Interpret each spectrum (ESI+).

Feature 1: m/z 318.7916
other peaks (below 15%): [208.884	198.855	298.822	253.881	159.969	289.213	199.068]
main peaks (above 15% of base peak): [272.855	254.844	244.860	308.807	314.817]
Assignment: Reads as inorganic or metal-containing ion. (p = 0.80). RT = 377 s

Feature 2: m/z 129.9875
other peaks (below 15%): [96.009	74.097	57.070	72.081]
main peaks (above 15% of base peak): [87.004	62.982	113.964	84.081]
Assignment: Unassigned. RT = 163 s

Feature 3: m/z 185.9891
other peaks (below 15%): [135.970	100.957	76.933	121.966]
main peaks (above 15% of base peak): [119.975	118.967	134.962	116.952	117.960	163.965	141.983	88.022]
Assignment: Reads as inorganic or metal-containing ion. (p = 0.80). RT = 145 s

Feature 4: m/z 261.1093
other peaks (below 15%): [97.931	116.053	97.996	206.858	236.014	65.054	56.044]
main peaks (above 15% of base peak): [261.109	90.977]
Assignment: Composition C13H18NaO4+; not identified further. Another ion of the same compound would help confirm this. RT = 134 s

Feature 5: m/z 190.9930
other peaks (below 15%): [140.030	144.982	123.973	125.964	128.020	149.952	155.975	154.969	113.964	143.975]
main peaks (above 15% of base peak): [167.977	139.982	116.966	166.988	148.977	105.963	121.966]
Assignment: Reads as inorganic or metal-containing ion. (p = 0.80). RT = 398 s

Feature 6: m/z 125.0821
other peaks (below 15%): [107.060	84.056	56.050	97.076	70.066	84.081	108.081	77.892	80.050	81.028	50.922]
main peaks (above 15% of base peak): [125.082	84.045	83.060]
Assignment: Ion formula probably C5H9N4+. RT = 165 s
